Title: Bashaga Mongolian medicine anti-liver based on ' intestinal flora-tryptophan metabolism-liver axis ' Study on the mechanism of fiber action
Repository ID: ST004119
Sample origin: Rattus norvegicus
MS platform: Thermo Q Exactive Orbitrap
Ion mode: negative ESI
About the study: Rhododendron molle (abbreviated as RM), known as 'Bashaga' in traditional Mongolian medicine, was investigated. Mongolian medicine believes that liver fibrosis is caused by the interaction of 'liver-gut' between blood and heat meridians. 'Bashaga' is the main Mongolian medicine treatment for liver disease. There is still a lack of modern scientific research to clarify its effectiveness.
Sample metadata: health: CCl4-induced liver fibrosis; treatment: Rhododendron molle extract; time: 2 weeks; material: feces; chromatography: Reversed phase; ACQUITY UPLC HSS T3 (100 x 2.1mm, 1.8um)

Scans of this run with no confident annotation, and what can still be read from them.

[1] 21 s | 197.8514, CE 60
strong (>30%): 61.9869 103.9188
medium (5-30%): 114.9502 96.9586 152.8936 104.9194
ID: Likely inorganic or metal-containing ion. The spectrum may be mixed.

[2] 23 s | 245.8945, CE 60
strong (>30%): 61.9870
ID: Likely inorganic or metal-containing ion. This scan alone may not settle the call.

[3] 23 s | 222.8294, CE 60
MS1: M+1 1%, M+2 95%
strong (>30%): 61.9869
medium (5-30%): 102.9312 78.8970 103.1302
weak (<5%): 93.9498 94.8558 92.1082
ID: Likely inorganic or metal-containing ion. This scan alone may not settle the call.

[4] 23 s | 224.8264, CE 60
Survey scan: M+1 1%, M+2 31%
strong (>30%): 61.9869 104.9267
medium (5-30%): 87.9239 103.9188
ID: Likely inorganic or metal-containing ion.

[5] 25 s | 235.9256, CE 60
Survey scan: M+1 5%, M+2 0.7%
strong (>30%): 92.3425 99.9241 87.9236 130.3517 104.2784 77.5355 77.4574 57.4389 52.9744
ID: Likely inorganic or metal-containing ion. This scan alone may not settle the call.

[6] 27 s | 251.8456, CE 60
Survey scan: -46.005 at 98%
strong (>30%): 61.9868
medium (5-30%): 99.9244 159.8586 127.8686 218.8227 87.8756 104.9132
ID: Likely inorganic or metal-containing ion.

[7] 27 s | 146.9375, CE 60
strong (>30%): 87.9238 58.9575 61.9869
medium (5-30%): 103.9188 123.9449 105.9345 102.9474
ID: Likely inorganic or metal-containing ion. The spectrum may be mixed.

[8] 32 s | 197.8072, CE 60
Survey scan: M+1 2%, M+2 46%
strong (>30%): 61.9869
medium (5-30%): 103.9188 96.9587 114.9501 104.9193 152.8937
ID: Likely inorganic or metal-containing ion.

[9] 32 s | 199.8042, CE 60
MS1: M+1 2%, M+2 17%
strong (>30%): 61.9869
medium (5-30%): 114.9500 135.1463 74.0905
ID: Likely inorganic or metal-containing ion.

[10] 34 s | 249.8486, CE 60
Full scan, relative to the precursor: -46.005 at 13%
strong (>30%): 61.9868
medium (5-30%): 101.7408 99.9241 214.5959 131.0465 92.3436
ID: Likely inorganic or metal-containing ion. This scan alone may not settle the call.

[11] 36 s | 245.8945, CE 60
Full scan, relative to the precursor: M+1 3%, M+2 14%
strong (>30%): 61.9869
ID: Likely inorganic or metal-containing ion.

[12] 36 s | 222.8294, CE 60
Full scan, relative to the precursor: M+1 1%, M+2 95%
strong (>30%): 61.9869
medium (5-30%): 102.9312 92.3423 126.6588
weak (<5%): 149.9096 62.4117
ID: Likely inorganic or metal-containing ion. This scan alone may not settle the call.

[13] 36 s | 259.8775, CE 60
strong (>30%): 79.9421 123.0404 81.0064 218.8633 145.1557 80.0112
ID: Likely inorganic or metal-containing ion. This scan alone may not settle the call.

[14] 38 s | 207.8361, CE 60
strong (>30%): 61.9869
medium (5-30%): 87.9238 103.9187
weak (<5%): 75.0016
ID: Likely inorganic or metal-containing ion. The spectrum may be mixed.

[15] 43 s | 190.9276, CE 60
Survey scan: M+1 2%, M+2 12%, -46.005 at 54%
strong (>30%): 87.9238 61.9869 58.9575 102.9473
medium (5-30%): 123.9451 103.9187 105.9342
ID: Likely inorganic or metal-containing ion.

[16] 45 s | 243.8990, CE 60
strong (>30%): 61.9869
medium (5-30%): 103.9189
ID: Likely inorganic or metal-containing ion.

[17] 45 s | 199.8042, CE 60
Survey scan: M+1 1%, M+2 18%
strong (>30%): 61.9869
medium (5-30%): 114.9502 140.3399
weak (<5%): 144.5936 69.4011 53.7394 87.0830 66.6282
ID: Likely inorganic or metal-containing ion. This scan alone may not settle the call.

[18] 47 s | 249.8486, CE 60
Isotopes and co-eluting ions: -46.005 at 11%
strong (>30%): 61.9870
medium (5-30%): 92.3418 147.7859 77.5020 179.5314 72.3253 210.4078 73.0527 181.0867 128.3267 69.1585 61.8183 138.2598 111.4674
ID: Likely inorganic or metal-containing ion. This scan alone may not settle the call.

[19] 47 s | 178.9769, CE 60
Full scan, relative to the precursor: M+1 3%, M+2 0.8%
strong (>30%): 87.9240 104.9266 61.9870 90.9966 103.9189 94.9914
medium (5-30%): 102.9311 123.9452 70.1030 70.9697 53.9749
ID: Likely inorganic or metal-containing ion.

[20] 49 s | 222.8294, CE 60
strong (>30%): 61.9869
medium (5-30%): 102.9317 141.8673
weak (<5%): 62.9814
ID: Likely inorganic or metal-containing ion. This scan alone may not settle the call.

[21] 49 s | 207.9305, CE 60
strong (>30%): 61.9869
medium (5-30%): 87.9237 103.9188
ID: Likely inorganic or metal-containing ion. The spectrum may be mixed.

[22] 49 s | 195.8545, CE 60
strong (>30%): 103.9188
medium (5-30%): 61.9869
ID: Likely inorganic or metal-containing ion. The spectrum may be mixed.

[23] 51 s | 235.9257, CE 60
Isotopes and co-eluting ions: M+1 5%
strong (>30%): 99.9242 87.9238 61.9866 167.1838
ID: Likely inorganic or metal-containing ion.

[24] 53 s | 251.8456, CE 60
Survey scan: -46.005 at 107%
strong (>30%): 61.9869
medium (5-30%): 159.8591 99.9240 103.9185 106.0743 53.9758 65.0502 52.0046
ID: Likely inorganic or metal-containing ion.

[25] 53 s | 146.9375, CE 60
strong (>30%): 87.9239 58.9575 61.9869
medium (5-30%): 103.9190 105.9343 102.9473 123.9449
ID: Likely inorganic or metal-containing ion. The spectrum may be mixed.

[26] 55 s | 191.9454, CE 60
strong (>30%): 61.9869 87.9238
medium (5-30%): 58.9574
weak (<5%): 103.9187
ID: Likely inorganic or metal-containing ion.

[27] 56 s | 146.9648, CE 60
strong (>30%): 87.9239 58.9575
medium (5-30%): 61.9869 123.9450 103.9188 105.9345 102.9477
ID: Likely inorganic or metal-containing ion. The spectrum may be mixed.

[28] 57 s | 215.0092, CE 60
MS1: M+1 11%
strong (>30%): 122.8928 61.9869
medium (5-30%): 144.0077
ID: Likely inorganic or metal-containing ion.

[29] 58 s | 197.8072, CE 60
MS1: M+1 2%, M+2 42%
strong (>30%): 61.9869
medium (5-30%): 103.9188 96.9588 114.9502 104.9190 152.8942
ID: Likely inorganic or metal-containing ion.
